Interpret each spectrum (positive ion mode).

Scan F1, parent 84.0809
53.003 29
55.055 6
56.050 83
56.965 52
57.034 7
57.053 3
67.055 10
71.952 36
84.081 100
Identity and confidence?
Ion formula C5H10N+; adduct and structure open. Observed at 121 s.

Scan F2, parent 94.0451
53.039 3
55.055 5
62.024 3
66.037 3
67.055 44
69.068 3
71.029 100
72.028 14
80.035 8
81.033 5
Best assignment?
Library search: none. No confident formula. Observed at 122 s.

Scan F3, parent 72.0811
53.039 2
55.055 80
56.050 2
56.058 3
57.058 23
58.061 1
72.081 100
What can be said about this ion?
Best ion formula, uncertain: C4H10N+. Observed at 123 s.
Peak formulas, by exact mass: 55.055 C4H7+ loss of NH3; 72.081 C4H10N+ precursor

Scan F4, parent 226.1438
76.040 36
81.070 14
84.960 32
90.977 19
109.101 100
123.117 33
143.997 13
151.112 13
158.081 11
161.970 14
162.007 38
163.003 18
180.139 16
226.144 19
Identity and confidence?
Ion C12H20NO3+, likely [M+H]+ of C12H19NO3; structure open. Class: Carboxylic acids and derivatives. Observed at 123 s.
Peak formulas, by exact mass: 76.040 C2H6NO2+ loss of C10H14O; 81.070 C6H9+ loss of C6H11NO3; 109.101 C8H13+ loss of C4H7NO3; 123.117 C9H15+ loss of C3H5NO3; 151.112 C10H15O+ loss of C2H5NO2; 158.081 C7H12NO3+ loss of C5H8; 180.139 C11H18NO+ loss of CH2O2; 226.144 C12H20NO3+ precursor

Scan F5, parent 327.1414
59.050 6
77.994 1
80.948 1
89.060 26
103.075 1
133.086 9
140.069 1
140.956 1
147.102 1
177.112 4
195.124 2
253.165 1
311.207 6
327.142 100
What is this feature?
Ion C14H24NaO7+, likely [M+Na]+ of C14H24O7; structure open. Another ion of the same compound would help confirm this. Observed at 124 s.
Peak formulas, by exact mass: 59.050 C3H7O+; 89.060 C4H9O2+; 103.075 C5H11O2+; 133.086 C6H13O3+ loss of C8H11NaO4; 147.102 C7H15O3+ loss of C7H9NaO4; 177.112 C8H17O4+ loss of C6H7NaO3; 195.124 C8H19O5+ loss of C6H5NaO2; 327.142 C14H24NaO7+ precursor

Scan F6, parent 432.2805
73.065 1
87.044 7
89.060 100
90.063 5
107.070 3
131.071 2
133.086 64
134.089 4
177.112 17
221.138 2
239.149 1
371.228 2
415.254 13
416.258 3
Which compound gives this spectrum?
[M+NH4]+ of C18H38O10, probably Nonaethylene glycol, OCCOCCOCCOCCOCCOCCOCCOCCOCCO. Class: Organooxygen compounds. Observed at 125 s.
Structure candidates for C18H38O10 [M+NH4]+, most likely first: Nonaethylene glycol, OCCOCCOCCOCCOCCOCCOCCOCCOCCO: 0.88; none of these: 0.12
Peak formulas, by exact mass: 87.044 C4H7O2+; 89.060 C4H9O2+; 133.086 C6H13O3+; 177.112 C8H17O4+; 415.254 C18H39O10+ loss of NH3

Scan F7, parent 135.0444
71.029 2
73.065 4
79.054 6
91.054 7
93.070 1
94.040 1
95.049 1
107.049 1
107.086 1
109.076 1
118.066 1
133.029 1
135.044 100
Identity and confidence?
Tentatively Phthalide, O=C1OCc2ccccc21 (C8H6O2, [M+H]+). Observed at 125 s.
Structure candidates for C8H6O2 [M+H]+, most likely first: Phthalide, O=C1OCc2ccccc21: 0.54; Phthalaldehyde, O=Cc1ccccc1C=O: 0.08; none of these: 0.38
Peak formulas, by exact mass: 79.054 C6H7+ loss of C2O2; 91.054 C7H7+ loss of CO2; 107.049 C7H7O+ loss of CO; 135.044 C8H7O2+ precursor

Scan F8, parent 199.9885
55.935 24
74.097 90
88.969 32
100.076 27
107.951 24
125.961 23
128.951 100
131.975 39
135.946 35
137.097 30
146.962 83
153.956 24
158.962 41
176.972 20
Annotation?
Reads as inorganic or metal-containing ion. Observed at 127 s.

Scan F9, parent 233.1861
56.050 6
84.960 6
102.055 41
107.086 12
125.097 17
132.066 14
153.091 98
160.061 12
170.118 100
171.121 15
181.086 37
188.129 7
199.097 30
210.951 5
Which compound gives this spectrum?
Ion formula C11H25N2O3+; adduct and structure open. Another ion of the same compound would help confirm this. Some main peaks are unassigned, so the spectrum may be mixed. Observed at 127 s.

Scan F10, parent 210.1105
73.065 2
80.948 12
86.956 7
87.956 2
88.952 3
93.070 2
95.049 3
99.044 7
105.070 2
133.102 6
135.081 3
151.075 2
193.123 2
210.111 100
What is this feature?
Best ion formula, uncertain: C9H17NNaO3+. Another ion of the same compound would help confirm this. Observed at 127 s.

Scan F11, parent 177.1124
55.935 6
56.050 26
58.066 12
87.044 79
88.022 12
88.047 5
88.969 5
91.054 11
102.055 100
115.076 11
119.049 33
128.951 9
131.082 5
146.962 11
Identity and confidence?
Ion C8H17O4+, likely [M+H]+ of C8H16O4; structure open. Some main peaks are unassigned, so the spectrum may be mixed. Observed at 127 s.

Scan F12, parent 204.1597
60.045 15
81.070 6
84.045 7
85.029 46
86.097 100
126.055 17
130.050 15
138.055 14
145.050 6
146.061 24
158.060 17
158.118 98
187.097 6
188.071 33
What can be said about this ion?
Best ion formula, uncertain: C10H22NO3+. Another ion of the same compound would help confirm this. Observed at 128 s.
Peak formulas, by exact mass: 60.045 C2H6NO+ loss of C8H16O2; 81.070 C6H9+ loss of C4H13NO3; 84.045 C4H6NO+ loss of C6H16O2; 85.029 C4H5O2+ loss of C6H17NO; 86.097 C5H12N+ loss of C5H10O3; 158.118 C8H16NO2+ loss of C2H6O

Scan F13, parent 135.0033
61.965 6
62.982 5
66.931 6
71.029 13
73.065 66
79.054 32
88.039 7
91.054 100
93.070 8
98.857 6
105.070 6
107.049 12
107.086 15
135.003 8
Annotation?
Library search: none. No confident formula. Observed at 130 s.

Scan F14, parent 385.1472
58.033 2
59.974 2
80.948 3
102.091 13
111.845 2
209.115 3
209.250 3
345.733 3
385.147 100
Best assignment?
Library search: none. No confident formula. Neutral losses: C6H8O6 to 209.115. By mass alone: 102.091 C5H12NO+. Observed at 131 s.

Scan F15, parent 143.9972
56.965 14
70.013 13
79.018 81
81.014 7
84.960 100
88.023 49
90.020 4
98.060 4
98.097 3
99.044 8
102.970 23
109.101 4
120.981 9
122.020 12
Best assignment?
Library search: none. No confident formula. By mass alone: 79.018 C5H3O+. Observed at 131 s.

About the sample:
Organism: Mus musculus
MS platform: Q Exactive
Sample metadata: time: 10 weeks; material: blood plasma
Study: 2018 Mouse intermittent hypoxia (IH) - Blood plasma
